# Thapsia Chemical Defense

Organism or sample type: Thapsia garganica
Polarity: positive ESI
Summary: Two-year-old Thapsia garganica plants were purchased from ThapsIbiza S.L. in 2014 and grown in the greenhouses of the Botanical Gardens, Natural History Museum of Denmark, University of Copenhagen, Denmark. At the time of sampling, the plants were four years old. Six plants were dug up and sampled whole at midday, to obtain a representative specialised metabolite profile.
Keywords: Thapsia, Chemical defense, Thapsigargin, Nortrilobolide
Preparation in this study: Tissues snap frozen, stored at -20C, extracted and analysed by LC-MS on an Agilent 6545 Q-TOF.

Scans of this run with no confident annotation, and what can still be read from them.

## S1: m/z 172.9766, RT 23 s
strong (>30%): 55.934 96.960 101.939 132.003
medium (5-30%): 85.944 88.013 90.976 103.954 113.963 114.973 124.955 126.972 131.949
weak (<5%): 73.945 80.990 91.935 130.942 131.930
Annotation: Reads as inorganic or metal-containing ion.

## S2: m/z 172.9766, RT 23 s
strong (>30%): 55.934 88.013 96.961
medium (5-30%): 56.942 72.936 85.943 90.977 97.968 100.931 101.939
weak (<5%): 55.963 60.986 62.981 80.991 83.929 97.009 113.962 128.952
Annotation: Reads as inorganic or metal-containing ion.

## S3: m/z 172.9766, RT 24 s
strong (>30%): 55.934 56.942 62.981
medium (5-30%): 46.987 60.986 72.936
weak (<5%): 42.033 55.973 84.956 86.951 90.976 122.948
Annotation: Reads as inorganic or metal-containing ion.

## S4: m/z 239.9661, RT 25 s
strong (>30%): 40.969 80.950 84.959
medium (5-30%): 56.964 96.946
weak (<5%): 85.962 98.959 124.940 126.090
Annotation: Reads as inorganic or metal-containing ion. A better scan would help confirm this.

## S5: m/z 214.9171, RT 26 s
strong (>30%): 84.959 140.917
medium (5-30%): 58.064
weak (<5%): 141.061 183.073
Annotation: Tentative composition C3H2Cl2N2O3P+. Some main peaks are unassigned, so the spectrum may be mixed.

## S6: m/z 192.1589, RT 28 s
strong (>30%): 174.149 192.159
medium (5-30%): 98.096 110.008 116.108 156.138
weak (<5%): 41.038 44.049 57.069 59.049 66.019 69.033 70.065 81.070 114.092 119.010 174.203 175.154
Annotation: Likely Triisopropanolamine, CC(O)CN(CC(C)O)CC(C)O (C9H21NO3, [M+H]+).
Assigned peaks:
192.159 precursor
174.149 C9H20NO2+ (loss of H2O)
156.138 C9H18NO+ (loss of 2 H2O)
116.108 C6H14NO+ (loss of C3H8O2)
114.092 C6H12NO+ (loss of C3H10O2)
98.096 C6H12N+ (loss of C3H10O3)
81.070 C6H9+
70.065 C4H8N+
69.033 C4H5O+
59.049 C3H7O+
44.049 C2H6N+
41.038 C3H5+
Structure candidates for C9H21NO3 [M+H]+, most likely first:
Triisopropanolamine, CC(O)CN(CC(C)O)CC(C)O, p=84%
other, p=16%

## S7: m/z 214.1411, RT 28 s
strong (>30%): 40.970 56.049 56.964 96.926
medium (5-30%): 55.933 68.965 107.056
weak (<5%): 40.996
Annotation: Composition C9H21NNaO3+; not identified further. Another ion of the same compound would help confirm this. Some main peaks are unassigned, so the spectrum may be mixed.

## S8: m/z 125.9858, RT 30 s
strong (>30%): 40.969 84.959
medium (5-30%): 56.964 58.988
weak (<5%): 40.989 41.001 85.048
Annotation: Reads as inorganic or metal-containing ion.

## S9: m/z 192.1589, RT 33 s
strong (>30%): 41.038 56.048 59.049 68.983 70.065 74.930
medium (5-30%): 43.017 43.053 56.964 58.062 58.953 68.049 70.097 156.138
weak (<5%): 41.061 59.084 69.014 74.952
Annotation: C9H22NO3+; most likely C9H21NO3 as [M+H]+. No structure assigned. Class: Organonitrogen compounds.
Assigned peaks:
156.138 C9H18NO+ (loss of 2 H2O)
70.065 C4H8N+
68.049 C4H6N+
59.049 C3H7O+
56.048 C3H6N+
43.017 C2H3O+
41.038 C3H5+
Structure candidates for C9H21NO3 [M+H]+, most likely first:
Triisopropanolamine, CC(O)CN(CC(C)O)CC(C)O, p=29%
other, p=71%

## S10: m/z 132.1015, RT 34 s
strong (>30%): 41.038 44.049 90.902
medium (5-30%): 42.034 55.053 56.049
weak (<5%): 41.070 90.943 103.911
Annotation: C6H14NO2+; most likely C6H13NO2 as [M+H]+. No structure assigned.
Assigned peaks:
56.049 C3H6N+ (loss of C3H8O2)
55.053 C4H7+ (loss of C2H7NO2)
44.049 C2H6N+ (loss of C4H8O2)
42.034 C2H4N+ (loss of C4H10O2)
41.038 C3H5+ (loss of C3H9NO2)
Structure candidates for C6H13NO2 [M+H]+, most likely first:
Leucine, CC(C)CC(N)C(=O)O, p=14%
Norleucine, CCCCC(N)C(=O)O, p=6%
other, p=80%

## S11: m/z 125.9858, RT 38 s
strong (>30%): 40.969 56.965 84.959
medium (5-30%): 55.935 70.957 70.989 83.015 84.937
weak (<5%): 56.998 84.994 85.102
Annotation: Reads as inorganic or metal-containing ion.

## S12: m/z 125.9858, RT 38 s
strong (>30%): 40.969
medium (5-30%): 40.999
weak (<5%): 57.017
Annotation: Reads as inorganic or metal-containing ion. A better scan would help confirm this.

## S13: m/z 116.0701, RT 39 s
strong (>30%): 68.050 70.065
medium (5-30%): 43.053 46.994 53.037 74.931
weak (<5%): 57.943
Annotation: Likely Proline, O=C(O)C1CCCN1 (C5H9NO2, [M+H]+).
Assigned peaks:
70.065 C4H8N+ pyrrolinium (proline/pyrrolidine immonium)
68.050 C4H6N+ (loss of CH4O2)
53.037 C4H5+ (loss of CH5NO2)
43.053 C3H7+ (loss of C2H3NO2)
Structure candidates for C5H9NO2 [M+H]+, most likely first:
Proline, O=C(O)C1CCCN1, p=77%
other, p=23%

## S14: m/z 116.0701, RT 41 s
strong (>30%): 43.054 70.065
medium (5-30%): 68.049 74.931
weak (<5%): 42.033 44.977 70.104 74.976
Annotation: Likely Proline, O=C(O)C1CCCN1 (C5H9NO2, [M+H]+). Class: Carboxylic acids and derivatives.
Assigned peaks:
70.065 C4H8N+ pyrrolinium (proline/pyrrolidine immonium)
68.049 C4H6N+ (loss of CH4O2)
43.054 C3H7+ (loss of C2H3NO2)
42.033 C2H4N+ (loss of C3H6O2)
Structure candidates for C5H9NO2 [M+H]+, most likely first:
Proline, O=C(O)C1CCCN1, p=77%
other, p=23%

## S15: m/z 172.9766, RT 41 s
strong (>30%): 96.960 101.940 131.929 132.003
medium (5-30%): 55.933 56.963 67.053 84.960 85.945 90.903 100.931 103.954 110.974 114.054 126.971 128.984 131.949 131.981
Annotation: Reads as inorganic or metal-containing ion.

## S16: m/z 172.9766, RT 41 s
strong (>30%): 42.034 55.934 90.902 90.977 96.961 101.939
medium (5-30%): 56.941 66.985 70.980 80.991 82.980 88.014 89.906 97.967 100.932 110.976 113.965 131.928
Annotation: Reads as inorganic or metal-containing ion.

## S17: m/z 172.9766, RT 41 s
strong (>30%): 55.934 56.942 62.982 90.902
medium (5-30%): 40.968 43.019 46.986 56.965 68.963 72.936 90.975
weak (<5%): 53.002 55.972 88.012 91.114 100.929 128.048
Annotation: Reads as inorganic or metal-containing ion.

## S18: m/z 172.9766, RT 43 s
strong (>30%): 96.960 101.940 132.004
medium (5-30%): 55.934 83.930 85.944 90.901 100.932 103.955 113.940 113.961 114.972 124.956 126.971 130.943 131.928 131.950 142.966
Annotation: Reads as inorganic or metal-containing ion.

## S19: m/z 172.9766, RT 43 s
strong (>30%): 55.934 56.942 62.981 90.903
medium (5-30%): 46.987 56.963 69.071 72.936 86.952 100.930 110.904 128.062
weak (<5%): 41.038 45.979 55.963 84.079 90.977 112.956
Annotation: Reads as inorganic or metal-containing ion.

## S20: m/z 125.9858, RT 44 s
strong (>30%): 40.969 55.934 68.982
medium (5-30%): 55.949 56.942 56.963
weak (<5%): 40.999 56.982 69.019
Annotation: Reads as inorganic or metal-containing ion.

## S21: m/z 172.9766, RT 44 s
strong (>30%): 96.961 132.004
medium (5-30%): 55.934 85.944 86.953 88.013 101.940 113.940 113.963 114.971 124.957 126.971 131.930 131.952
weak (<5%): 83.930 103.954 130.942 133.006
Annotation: Reads as inorganic or metal-containing ion.

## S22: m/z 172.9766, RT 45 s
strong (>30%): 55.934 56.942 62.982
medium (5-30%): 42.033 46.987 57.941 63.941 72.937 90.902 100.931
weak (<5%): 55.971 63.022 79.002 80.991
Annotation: Reads as inorganic or metal-containing ion.

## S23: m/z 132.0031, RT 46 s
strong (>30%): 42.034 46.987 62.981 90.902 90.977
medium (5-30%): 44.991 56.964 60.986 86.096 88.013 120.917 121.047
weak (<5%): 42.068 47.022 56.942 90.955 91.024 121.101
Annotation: Reads as inorganic or metal-containing ion.

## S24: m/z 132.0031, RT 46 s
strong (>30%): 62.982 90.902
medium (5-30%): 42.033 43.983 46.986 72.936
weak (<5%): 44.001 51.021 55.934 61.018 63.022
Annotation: Reads as inorganic or metal-containing ion.

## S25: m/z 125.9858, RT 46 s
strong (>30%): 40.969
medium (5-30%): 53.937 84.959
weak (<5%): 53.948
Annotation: Reads as inorganic or metal-containing ion. A better scan would help confirm this.
